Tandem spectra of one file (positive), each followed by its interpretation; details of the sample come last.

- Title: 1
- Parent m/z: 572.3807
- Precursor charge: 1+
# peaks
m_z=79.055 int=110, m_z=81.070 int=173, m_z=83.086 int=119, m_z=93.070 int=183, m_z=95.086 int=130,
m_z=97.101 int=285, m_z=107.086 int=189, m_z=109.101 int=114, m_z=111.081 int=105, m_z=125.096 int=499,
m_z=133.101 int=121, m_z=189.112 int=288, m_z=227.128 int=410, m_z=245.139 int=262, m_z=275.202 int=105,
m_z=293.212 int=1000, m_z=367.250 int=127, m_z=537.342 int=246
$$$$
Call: Ion C30H54NO9+, likely [M+NH4]+ of C30H50O9; structure open. Estimated probability 0.81. Eluted at 6.1 min.
Assigned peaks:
m/z 537.342 C30H49O8+ (loss of H2O + NH3)
m/z 367.250 C21H35O5+
m/z 293.212 C18H29O3+
m/z 275.202 C18H27O2+
m/z 245.139 C12H21O5+
m/z 227.128 C12H19O4+
m/z 189.112 C9H17O4+
m/z 133.101 C10H13+
m/z 125.096 C8H13O+
m/z 111.081 C7H11O+
m/z 109.101 C8H13+
m/z 107.086 C8H11+
m/z 97.101 C7H13+
m/z 95.086 C7H11+
m/z 93.070 C7H9+
m/z 83.086 C6H11+
m/z 81.070 C6H9+
m/z 79.055 C6H7+

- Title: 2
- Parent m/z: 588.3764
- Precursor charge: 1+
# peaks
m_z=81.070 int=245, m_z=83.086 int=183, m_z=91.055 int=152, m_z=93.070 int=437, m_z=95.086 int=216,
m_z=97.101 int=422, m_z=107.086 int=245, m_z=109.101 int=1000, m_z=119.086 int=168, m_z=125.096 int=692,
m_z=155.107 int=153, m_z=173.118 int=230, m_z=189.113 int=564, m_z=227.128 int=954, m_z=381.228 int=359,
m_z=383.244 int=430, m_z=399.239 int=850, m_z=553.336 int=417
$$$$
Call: Tentative composition C30H54NO10+. Eluted at 6.0 min.
Assigned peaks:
m/z 553.336 C30H49O9+ (loss of H2O + NH3)
m/z 399.239 C21H35O7+ (loss of C9H19NO3)
m/z 383.244 C21H35O6+
m/z 381.228 C21H33O6+
m/z 227.128 C12H19O4+
m/z 189.113 C9H17O4+
m/z 173.118 C9H17O3+
m/z 155.107 C9H15O2+
m/z 125.096 C8H13O+
m/z 119.086 C9H11+
m/z 109.101 C8H13+
m/z 107.086 C8H11+
m/z 97.101 C7H13+
m/z 95.086 C7H11+
m/z 93.070 C7H9+
m/z 91.055 C7H7+
m/z 83.086 C6H11+
m/z 81.070 C6H9+

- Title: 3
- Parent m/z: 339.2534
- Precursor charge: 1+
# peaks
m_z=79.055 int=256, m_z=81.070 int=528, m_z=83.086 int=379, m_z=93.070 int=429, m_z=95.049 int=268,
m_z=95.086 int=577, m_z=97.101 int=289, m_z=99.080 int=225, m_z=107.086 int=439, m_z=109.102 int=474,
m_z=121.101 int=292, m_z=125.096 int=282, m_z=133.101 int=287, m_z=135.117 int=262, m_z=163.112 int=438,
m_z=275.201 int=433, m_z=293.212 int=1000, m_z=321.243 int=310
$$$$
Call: A weak lead: FA 18:3;O2 ethyl ester, C20H34O4, [M+H]+. Estimated probability 0.51. Eluted at 6.0 min.
Assigned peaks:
m/z 321.243 C20H33O3+ (loss of H2O)
m/z 293.212 C18H29O3+ (loss of C2H6O)
m/z 275.201 C18H27O2+ (loss of C2H8O2)
m/z 163.112 C11H15O+ (loss of C9H20O3)
m/z 135.117 C10H15+
m/z 133.101 C10H13+
m/z 125.096 C8H13O+
m/z 121.101 C9H13+
m/z 109.102 C8H13+
m/z 107.086 C8H11+
m/z 99.080 C6H11O+
m/z 97.101 C7H13+
m/z 95.086 C7H11+
m/z 95.049 C6H7O+
m/z 93.070 C7H9+
m/z 83.086 C6H11+
m/z 81.070 C6H9+
m/z 79.055 C6H7+

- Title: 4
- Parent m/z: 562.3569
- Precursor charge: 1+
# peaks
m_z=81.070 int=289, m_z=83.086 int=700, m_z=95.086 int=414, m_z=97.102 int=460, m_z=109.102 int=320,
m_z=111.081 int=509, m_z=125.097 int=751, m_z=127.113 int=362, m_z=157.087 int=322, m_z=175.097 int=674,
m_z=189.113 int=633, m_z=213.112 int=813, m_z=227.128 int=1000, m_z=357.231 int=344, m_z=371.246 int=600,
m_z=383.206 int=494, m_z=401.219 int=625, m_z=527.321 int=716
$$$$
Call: Tentative composition C28H52NO10+. Eluted at 6.2 min.
Assigned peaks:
m/z 527.321 C28H47O9+ (loss of H2O + NH3)
m/z 227.128 C12H19O4+
m/z 213.112 C11H17O4+
m/z 189.113 C9H17O4+
m/z 175.097 C8H15O4+
m/z 157.087 C8H13O3+
m/z 127.113 C8H15O+
m/z 125.097 C8H13O+
m/z 111.081 C7H11O+
m/z 109.102 C8H13+
m/z 97.102 C7H13+
m/z 95.086 C7H11+
m/z 83.086 C6H11+
m/z 81.070 C6H9+

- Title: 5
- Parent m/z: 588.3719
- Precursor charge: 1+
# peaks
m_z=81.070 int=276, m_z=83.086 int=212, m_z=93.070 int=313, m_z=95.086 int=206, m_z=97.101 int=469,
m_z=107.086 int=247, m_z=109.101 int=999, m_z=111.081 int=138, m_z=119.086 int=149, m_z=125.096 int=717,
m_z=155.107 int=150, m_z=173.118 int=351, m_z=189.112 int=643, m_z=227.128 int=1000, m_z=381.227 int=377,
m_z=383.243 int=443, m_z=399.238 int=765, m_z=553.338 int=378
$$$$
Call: Tentative composition C30H54NO10+. Eluted at 6.0 min.
Assigned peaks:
m/z 553.338 C30H49O9+ (loss of H2O + NH3)
m/z 399.238 C21H35O7+ (loss of C9H19NO3)
m/z 383.243 C21H35O6+
m/z 381.227 C21H33O6+
m/z 227.128 C12H19O4+
m/z 189.112 C9H17O4+
m/z 173.118 C9H17O3+
m/z 155.107 C9H15O2+
m/z 125.096 C8H13O+
m/z 119.086 C9H11+
m/z 111.081 C7H11O+
m/z 109.101 C8H13+
m/z 107.086 C8H11+
m/z 97.101 C7H13+
m/z 95.086 C7H11+
m/z 93.070 C7H9+
m/z 83.086 C6H11+
m/z 81.070 C6H9+

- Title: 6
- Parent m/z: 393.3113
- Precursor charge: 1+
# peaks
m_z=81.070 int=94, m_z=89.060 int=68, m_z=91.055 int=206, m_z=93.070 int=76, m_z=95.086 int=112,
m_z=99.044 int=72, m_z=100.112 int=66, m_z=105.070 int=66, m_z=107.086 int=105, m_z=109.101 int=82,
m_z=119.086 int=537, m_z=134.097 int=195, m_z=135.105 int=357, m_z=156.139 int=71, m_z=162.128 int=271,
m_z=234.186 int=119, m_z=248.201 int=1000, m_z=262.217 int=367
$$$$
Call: Tentative composition C23H41N2O3+. Estimated probability 0.70. Eluted at 6.0 min.
Assigned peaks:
m/z 262.217 C17H28NO+ (loss of C6H13NO2)
m/z 248.201 C16H26NO+ (loss of C7H15NO2)
m/z 234.186 C15H24NO+ (loss of C8H17NO2)
m/z 162.128 C11H16N+
m/z 156.139 C9H18NO+
m/z 135.105 C9H13N+•
m/z 134.097 C9H12N+
m/z 119.086 C9H11+
m/z 109.101 C8H13+
m/z 107.086 C8H11+
m/z 105.070 C8H9+
m/z 100.112 C6H14N+
m/z 99.044 C5H7O2+
m/z 95.086 C7H11+
m/z 93.070 C7H9+
m/z 91.055 C7H7+
m/z 81.070 C6H9+

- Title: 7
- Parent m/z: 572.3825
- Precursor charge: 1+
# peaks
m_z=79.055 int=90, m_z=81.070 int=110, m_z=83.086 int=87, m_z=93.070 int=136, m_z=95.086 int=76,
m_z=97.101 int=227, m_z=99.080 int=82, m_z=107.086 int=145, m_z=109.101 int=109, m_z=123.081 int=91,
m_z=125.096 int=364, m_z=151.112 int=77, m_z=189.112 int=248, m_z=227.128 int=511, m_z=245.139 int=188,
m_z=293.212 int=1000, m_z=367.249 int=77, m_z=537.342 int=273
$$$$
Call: Ion C30H54NO9+, likely [M+NH4]+ of C30H50O9; structure open. Estimated probability 0.81. Eluted at 6.1 min.
Assigned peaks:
m/z 537.342 C30H49O8+ (loss of H2O + NH3)
m/z 367.249 C21H35O5+
m/z 293.212 C18H29O3+
m/z 245.139 C12H21O5+
m/z 227.128 C12H19O4+
m/z 189.112 C9H17O4+
m/z 151.112 C10H15O+
m/z 125.096 C8H13O+
m/z 123.081 C8H11O+
m/z 109.101 C8H13+
m/z 107.086 C8H11+
m/z 99.080 C6H11O+
m/z 97.101 C7H13+
m/z 95.086 C7H11+
m/z 93.070 C7H9+
m/z 83.086 C6H11+
m/z 81.070 C6H9+
m/z 79.055 C6H7+

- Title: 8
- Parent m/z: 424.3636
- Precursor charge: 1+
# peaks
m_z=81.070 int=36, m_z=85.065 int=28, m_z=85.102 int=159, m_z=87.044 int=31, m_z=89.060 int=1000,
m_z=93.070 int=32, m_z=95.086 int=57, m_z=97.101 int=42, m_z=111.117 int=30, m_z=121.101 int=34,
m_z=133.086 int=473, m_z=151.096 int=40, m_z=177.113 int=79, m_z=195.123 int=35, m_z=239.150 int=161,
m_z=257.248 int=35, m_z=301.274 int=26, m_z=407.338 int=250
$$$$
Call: Likely Laureth-5, CCCCCCCCCCCCOCCOCCOCCOCCOCCO or a close isomer (C22H46O6, [M+NH4]+). Class: Organooxygen compounds. Estimated probability 0.80. Eluted at 6.1 min.
Assigned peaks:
m/z 407.338 C22H47O6+ (loss of NH3)
m/z 239.150 C10H23O6+ (loss of C12H27N)
m/z 151.096 C6H15O4+
m/z 97.101 C7H13+
m/z 95.086 C7H11+
m/z 85.102 C6H13+
Ranked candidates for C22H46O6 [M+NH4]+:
Laureth-5, CCCCCCCCCCCCOCCOCCOCCOCCOCCO (80%)
none of these (20%)

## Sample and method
Species named by the depositors: Homo sapiens
Mass spectrometer: Q Exactive
Sample: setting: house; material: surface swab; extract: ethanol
Title: Homechem LCMS data
Accession: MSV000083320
